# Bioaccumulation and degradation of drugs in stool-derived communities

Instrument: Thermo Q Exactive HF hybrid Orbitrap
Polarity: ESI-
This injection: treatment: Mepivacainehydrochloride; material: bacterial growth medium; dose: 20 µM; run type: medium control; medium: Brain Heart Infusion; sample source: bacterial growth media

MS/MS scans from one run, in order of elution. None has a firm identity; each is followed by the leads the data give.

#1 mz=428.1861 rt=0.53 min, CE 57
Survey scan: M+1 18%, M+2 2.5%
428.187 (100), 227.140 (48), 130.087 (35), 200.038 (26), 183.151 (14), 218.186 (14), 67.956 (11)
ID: Ranked ion formulas (unconfirmed): C19H30N3O6S-, score 0.26. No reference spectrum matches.

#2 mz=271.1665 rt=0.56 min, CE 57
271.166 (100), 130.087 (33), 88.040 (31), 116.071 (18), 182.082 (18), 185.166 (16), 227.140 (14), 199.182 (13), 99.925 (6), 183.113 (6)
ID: Ion formula probably C13H23N2O4-. Likely class: Carboxylic acids and derivatives. The spectrum may be mixed.
Possible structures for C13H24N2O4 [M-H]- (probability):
  CC(=O)NC(C(=O)NC(CC(C)C)C(=O)O)C(C)C (0.07)
  CC(=O)NC(CC(C)C)C(=O)NC(C(=O)O)C(C)C (0.05)
  none of these (0.88)
Assigned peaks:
  88.040 C3H6NO2-
  116.071 C5H10NO2-
  130.087 C6H12NO2-
  182.082 C9H12NO3-
  183.113 C9H15N2O2-
  185.166 C10H21N2O-
  199.182 C11H23N2O-
  227.140 C11H19N2O3-
  271.166 C13H23N2O4- precursor

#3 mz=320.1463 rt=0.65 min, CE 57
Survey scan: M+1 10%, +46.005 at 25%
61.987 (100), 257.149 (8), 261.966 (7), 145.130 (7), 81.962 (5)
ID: Ranked ion formulas (unconfirmed): C12H22N3O7-, score 0.33; C10H27NO8P-, score 0.12. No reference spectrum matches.

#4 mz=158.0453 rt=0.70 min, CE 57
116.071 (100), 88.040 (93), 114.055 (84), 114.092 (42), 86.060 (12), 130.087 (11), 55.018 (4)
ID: Ion C6H8NO4-, likely [M-H]- of C6H9NO4; structure open. The spectrum may be mixed.
Possible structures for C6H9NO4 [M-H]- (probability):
  2-(2-oxopropanoylamino)propanoic acid, CC(=O)C(=O)NC(C)C(=O)O (0.33)
  none of these (0.67)
Assigned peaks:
  55.018 C3H3O-
  86.060 C4H8NO-
  88.040 C3H6NO2-
  114.055 C5H8NO2-

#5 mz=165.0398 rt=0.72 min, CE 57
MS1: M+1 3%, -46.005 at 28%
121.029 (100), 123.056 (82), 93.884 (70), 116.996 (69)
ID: Ion formula probably C5H9O6-. Some main peaks are unassigned, so the spectrum may be mixed.

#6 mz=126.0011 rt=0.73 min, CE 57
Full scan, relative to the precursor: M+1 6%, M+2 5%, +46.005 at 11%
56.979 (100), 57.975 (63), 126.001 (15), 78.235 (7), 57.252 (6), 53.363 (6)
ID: Ion C5H4NOS-, likely [M-H]- of C5H5NOS; structure open.
Possible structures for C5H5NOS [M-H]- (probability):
  2-sulfanyl-1H-pyridin-4-one, O=c1cc[nH]c(S)c1 (0.11)
  2-Acetylthiazole, CC(=O)c1nccs1 (0.04)
  none of these (0.85)
Assigned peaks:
  56.979 C2HS-
  57.975 CNS-
  126.001 C5H4NOS- precursor

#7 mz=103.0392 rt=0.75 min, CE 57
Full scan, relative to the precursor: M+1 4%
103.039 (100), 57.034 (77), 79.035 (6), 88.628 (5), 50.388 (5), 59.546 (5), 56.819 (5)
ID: Composition C4H7O3-; not identified further. A better scan would help confirm this.
Assigned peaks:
  57.034 C3H5O-
  103.039 C4H7O3- precursor

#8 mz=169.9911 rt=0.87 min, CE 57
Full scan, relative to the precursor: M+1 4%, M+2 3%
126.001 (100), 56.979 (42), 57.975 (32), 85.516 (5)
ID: Ion C6H4NO3S-, likely [M-H]- of C6H5NO3S; structure open.
Possible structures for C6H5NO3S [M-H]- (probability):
  2-acetyl-1,3-thiazole-4-carboxylic acid, CC(=O)c1nc(C(=O)O)cs1 (0.23)
  5-acetyl-1,3-thiazole-2-carboxylic acid, CC(=O)c1cnc(C(=O)O)s1 (0.04)
  2-acetyl-1,3-thiazole-5-carboxylic acid, CC(=O)c1ncc(C(=O)O)s1 (0.03)
  none of these (0.70)
Assigned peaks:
  56.979 C2HS-
  57.975 CNS-
  126.001 C5H4NOS-

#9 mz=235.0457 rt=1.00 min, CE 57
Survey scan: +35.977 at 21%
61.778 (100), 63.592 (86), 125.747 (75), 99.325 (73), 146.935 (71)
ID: Composition C8H11O8-; not identified further. This ion alone may not settle the call. Some main peaks are unassigned, so the spectrum may be mixed.

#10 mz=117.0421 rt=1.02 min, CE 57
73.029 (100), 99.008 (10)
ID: Ion formula probably C2H5N4O2-. A better scan would help confirm this. The spectrum may be mixed.
Possible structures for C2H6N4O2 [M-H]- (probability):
  Biurea, NC(=O)NNC(N)=O (0.18)
  none of these (0.82)

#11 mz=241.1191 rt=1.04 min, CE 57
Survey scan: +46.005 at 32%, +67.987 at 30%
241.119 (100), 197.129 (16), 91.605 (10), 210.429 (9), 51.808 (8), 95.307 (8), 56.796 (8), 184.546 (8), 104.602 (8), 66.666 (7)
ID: Composition C11H17N2O4-; not identified further. A better scan would help confirm this.

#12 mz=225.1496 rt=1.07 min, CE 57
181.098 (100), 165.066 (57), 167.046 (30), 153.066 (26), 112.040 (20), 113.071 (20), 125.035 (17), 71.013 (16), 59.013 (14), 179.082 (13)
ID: Formula: undetermined. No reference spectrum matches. The spectrum may be mixed.

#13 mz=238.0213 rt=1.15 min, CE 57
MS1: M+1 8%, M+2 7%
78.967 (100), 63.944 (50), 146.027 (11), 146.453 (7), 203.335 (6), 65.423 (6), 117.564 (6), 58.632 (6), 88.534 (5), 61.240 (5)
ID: Ion C7H12NO4S2-, likely [M-H]- of C7H13NO4S2; structure open. Likely class: Carboxylic acids and derivatives.
Possible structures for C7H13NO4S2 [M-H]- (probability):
  CSSCC(NC(=O)C(C)O)C(=O)O (in silico) (0.08)
  CSSCC(NC(C)C(=O)O)C(=O)O (in silico) (0.07)
  none of these (0.85)
Assigned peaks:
  78.967 CH3S2-
  146.027 C5H8NO2S-

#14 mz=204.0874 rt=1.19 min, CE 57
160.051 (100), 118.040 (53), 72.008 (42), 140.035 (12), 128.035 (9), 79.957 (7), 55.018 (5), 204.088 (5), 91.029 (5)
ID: Composition C8H14NO5-; not identified further. Some main peaks are unassigned, so the spectrum may be mixed. The spectrum may be mixed.

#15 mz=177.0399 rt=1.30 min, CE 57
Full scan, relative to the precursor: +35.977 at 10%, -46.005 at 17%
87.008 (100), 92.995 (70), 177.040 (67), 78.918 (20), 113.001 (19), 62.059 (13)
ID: Composition C6H9O6-; not identified further.

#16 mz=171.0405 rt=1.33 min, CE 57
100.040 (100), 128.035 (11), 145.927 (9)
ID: Ion C6H7N2O4-, likely [M-H]- of C6H8N2O4; structure open.
Possible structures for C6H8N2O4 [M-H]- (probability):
  hydantoin-5-propionic acid, O=C(O)CCC1NC(=O)NC1=O (0.34)
  5-ethyl-5-hydroxy-2,4-dioxoimidazolidine-1-carbaldehyde, CCC1(O)C(=O)NC(=O)N1C=O (0.05)
  none of these (0.61)
Assigned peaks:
  100.040 C4H6NO2-
  128.035 C5H6NO3-

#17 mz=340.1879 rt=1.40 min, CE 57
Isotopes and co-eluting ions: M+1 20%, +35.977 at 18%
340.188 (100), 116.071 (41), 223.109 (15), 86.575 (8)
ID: Composition C16H26N3O5-; not identified further. A better scan would help confirm this.
Assigned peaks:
  116.071 C5H10NO2-
  223.109 C11H15N2O3-
  340.188 C16H26N3O5- precursor

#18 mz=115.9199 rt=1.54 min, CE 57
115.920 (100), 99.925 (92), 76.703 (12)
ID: Reads as inorganic or metal-containing ion. A better scan would help confirm this. The spectrum may be mixed.

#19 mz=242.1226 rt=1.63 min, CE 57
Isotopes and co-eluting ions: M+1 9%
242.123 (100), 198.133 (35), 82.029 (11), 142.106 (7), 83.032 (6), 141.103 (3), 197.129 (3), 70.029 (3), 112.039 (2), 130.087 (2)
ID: Composition C11H17N2O4-; not identified further. What was isolated is the M+1 isotope of that ion.

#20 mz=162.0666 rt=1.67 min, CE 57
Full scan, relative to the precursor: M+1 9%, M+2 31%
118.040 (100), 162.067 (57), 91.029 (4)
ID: Ion formula probably C8H8N3O-.
Assigned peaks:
  91.029 C5H3N2-
  118.040 C6H4N3-
  162.067 C8H8N3O- precursor

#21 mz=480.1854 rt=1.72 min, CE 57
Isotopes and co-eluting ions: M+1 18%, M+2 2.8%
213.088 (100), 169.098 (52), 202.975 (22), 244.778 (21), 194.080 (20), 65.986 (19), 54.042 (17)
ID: Ranked ion formulas (unconfirmed): C16H35NO13P-, score 0.42. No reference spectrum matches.

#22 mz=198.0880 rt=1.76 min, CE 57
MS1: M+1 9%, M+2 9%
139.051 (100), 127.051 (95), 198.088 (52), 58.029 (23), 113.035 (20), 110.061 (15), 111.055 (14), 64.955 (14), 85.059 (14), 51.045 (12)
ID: Composition C8H12N3O3-; not identified further. Likely class: Carboxylic acids and derivatives. A better scan would help confirm this.
Assigned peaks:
  58.029 C2H4NO-
  110.061 C6H8NO-
  111.055 C5H7N2O-
  113.035 C4H5N2O2-
  127.051 C5H7N2O2-
  139.051 C6H7N2O2-
  198.088 C8H12N3O3- precursor

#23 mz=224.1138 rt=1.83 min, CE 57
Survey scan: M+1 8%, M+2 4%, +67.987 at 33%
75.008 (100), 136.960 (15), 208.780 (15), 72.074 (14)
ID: Ion formula probably C8H18NO6-.
Assigned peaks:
  75.008 C2H3O3-

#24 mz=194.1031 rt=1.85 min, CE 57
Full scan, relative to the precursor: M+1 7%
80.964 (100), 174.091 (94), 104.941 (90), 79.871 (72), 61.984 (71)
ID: Ion formula probably C7H16NO5-. Some main peaks are unassigned, so the spectrum may be mixed.

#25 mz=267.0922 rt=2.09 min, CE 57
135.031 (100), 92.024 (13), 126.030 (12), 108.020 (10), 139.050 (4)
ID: Ion formula probably C11H15N4O2S-. The spectrum may be mixed.
Possible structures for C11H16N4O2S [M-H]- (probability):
  CSCCC1NC(=O)C(Cc2cnc[nH]2)NC1=O (in silico) (0.14)
  none of these (0.86)
Assigned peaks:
  92.024 C4H2N3-
  108.020 C4H2N3O-
  126.030 C4H4N3O2-
  135.031 C5H3N4O-
  139.050 C6H7N2O2-

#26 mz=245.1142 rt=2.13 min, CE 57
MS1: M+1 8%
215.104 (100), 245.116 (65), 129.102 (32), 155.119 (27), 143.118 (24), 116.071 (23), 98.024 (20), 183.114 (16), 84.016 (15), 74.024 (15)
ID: Precursor loses CH2O to 215.104, C5H7NO3 to 116.071. Ranked ion formulas (unconfirmed): C10H17N2O5-, score 0.89. The first would be C10H18N2O5 as [M-H]-. If C10H17N2O5-: assigned ions: 215.104 C9H15N2O4-, 183.114 C9H15N2O2-, 155.119 C8H15N2O-, 143.118 C7H15N2O-, 129.102 C6H13N2O-, 116.071 C5H10NO2-, 98.024 C4H4NO2-, 74.024 C2H4NO2-. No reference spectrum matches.

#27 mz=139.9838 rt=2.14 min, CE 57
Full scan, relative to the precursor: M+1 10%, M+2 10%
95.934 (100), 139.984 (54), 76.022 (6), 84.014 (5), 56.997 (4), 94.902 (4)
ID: Ion formula probably C2H6NO2S2-.
Possible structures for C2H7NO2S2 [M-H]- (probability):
  Thiotaurine, NCCS(=O)(O)=S (0.48)
  none of these (0.52)
Assigned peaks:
  56.997 C2HO2-
  76.022 C2H6NS-
  139.984 C2H6NO2S2- precursor

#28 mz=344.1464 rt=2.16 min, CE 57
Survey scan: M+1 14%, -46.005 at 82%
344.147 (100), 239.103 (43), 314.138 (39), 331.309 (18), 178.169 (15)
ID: Composition C14H22N3O7-; not identified further. This ion alone may not settle the call.

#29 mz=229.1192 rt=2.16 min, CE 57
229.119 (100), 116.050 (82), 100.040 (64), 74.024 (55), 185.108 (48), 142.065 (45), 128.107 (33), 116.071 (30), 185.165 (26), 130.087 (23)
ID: Ion C10H17N2O4-, likely [M-H]- of C10H18N2O4; structure open. Likely class: Carboxylic acids and derivatives. The spectrum may be mixed.
Assigned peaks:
  74.024 C2H4NO2-
  100.040 C4H6NO2-
  116.050 C8H6N-
  116.071 C5H10NO2-
  128.107 C7H14NO-
  130.087 C6H12NO2-
  229.119 C10H17N2O4- precursor

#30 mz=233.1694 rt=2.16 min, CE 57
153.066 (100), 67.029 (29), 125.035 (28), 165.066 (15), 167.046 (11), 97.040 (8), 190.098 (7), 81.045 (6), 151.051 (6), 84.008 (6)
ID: Formula: undetermined. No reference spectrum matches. The spectrum may be mixed.

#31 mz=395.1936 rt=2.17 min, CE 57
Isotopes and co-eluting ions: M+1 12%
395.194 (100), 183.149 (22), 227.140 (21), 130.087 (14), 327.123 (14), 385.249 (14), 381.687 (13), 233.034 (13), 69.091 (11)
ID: Ion C18H27N4O6-, likely [M-H]- of C18H28N4O6; structure open. Likely class: Polypeptides. A better scan would help confirm this.
Possible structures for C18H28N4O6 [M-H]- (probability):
  CCC(C)C(NC(=O)C1CCCN1C(=O)CNC(=O)C1CCC(=O)N1)C(=O)O (in silico) (0.08)
  CC(C)CC(NC(=O)C1CCCN1C(=O)CNC(=O)C1CCC(=O)N1)C(=O)O (in silico) (0.07)
  none of these (0.85)
Assigned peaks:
  130.087 C6H12NO2-
  183.149 C10H19N2O-
  227.140 C11H19N2O3-
  395.194 C18H27N4O6- precursor

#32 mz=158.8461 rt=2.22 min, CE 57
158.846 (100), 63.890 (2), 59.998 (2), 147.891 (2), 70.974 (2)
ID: Reads as inorganic or metal-containing ion.

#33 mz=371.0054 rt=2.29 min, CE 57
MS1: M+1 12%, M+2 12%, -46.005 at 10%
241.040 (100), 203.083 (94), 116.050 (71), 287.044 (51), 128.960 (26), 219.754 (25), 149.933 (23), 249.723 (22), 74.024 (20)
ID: Formula: undetermined. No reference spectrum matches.

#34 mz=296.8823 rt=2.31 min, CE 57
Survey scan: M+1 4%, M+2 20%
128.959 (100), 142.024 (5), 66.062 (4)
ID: Reads as inorganic or metal-containing ion.
